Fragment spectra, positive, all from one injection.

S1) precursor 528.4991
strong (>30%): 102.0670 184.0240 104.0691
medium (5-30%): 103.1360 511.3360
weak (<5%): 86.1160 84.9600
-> Best ion formula, uncertain: C32H66NO4+. Much of the strong signal is not assigned to this ion. Retention time: 55.0 min.

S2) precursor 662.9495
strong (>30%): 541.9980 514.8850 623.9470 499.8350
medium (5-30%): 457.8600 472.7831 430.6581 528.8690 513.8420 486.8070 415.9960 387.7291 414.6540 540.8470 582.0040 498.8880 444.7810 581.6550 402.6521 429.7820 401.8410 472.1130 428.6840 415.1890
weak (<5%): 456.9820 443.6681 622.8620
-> Reads as inorganic or metal-containing ion. Retention time: 55.0 min.

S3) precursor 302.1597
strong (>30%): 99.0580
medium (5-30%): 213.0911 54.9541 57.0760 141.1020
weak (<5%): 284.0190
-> Composition C14H24NO6+; not identified further. This scan alone may not settle the call. Much of the strong signal is not assigned to this ion. Retention time: 55.0 min.

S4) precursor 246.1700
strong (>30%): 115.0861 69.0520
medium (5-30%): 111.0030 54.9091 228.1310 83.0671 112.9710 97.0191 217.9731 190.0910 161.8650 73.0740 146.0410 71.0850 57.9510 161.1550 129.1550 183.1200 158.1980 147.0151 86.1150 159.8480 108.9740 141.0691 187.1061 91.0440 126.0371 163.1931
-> Best ion formula, uncertain: C12H24NO4+. Much of the strong signal is not assigned to this ion. Retention time: 55.0 min.

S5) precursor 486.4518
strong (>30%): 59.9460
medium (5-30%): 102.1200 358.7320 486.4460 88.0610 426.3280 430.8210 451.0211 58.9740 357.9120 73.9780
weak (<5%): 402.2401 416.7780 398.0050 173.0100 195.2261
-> Best ion formula, uncertain: C29H60NO4+. This scan alone may not settle the call. Much of the strong signal is not assigned to this ion. Retention time: 55.0 min.

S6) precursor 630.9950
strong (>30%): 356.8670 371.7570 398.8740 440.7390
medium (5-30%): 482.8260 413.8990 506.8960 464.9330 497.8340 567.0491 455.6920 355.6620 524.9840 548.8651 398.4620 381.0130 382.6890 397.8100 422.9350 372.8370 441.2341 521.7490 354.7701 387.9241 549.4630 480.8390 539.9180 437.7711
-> Reads as inorganic or metal-containing ion. Retention time: 55.0 min.

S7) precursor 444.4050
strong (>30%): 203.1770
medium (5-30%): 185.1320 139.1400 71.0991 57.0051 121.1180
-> Best ion formula, uncertain: C26H54NO4+. This scan alone may not settle the call. Much of the strong signal is not assigned to this ion. Retention time: 55.0 min.

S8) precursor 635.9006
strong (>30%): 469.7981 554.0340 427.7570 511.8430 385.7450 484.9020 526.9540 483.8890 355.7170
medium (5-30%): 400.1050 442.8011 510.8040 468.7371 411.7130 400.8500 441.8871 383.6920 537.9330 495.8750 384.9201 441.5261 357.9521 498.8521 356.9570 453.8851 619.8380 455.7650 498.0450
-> Reads as inorganic or metal-containing ion. Retention time: 55.0 min.

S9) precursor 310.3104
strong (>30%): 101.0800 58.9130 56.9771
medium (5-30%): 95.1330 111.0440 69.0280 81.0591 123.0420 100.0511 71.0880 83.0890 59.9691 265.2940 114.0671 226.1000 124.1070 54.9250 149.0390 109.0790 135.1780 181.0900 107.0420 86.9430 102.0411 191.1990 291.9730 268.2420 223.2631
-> Best ion formula, uncertain: C20H40NO+. Much of the strong signal is not assigned to this ion. Retention time: 55.0 min.

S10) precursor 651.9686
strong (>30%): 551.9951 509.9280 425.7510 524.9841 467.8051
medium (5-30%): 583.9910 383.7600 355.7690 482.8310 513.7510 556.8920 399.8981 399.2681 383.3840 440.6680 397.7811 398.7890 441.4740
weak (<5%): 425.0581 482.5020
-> Reads as inorganic or metal-containing ion. Retention time: 55.0 min.

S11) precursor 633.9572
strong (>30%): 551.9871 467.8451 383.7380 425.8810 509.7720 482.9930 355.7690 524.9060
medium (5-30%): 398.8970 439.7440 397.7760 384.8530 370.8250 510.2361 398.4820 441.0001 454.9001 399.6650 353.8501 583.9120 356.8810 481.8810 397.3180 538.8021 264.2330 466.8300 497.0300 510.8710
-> Reads as inorganic or metal-containing ion. Retention time: 55.0 min.

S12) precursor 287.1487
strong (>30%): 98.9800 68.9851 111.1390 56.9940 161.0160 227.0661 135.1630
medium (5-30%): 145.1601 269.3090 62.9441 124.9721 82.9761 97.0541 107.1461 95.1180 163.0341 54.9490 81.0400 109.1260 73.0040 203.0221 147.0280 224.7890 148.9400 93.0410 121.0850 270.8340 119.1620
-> No confident formula. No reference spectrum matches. Retention time: 55.0 min.

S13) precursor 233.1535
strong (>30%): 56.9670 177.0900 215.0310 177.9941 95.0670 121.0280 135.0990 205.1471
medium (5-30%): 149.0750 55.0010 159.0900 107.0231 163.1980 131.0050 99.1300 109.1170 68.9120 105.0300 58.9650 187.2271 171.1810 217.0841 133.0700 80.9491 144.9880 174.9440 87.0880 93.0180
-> Best ion formula, uncertain: C15H21O2+. Much of the strong signal is not assigned to this ion. Retention time: 55.0 min.

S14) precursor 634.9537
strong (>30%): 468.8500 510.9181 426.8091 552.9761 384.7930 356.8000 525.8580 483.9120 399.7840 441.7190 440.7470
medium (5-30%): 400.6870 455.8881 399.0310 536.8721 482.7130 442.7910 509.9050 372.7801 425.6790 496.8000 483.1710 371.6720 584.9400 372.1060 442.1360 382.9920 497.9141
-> Reads as inorganic or metal-containing ion. Retention time: 55.0 min.

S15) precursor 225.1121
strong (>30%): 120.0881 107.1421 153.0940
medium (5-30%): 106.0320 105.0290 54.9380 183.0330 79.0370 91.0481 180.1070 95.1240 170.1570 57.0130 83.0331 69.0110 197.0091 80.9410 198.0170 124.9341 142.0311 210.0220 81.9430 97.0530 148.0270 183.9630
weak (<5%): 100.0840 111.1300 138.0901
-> Composition C12H17O4+; not identified further. This scan alone may not settle the call. Much of the strong signal is not assigned to this ion. Retention time: 55.0 min.

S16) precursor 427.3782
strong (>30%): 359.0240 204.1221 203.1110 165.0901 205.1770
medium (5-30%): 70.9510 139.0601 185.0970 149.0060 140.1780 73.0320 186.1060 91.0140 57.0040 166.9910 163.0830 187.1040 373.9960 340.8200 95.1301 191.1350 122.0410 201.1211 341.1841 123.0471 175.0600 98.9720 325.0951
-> Best ion formula, uncertain: C26H51O4+. Much of the strong signal is not assigned to this ion. Retention time: 55.0 min.

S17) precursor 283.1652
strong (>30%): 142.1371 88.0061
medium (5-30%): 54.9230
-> Best ion formula, uncertain: C14H23N2O4+. This scan alone may not settle the call. Much of the strong signal is not assigned to this ion. Retention time: 55.0 min.

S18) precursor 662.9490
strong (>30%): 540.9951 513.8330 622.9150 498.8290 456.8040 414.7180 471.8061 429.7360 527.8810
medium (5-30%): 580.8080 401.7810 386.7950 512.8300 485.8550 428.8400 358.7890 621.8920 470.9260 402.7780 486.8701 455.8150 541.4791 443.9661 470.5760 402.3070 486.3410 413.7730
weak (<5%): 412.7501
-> Reads as inorganic or metal-containing ion. Retention time: 55.0 min.

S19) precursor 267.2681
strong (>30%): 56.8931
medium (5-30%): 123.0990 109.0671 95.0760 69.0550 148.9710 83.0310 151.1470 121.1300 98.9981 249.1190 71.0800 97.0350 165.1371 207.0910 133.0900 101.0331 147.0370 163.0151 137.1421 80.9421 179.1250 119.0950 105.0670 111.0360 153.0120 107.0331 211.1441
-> No confident formula. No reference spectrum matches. Retention time: 55.0 min.

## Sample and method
Organism: Homo sapiens
Instrument: Orbitrap Eclipse
Study design: Lipidomics of NIST SRM 1950 reference plasma was used to test a capillary LC/nanoelectrospray method on an Orbitrap Tribrid instrument. MS/MS acquisition in the Orbitrap analyzer was compared with acquisition in the quadrupole linear ion trap (QLT), each in triplicate.
Sample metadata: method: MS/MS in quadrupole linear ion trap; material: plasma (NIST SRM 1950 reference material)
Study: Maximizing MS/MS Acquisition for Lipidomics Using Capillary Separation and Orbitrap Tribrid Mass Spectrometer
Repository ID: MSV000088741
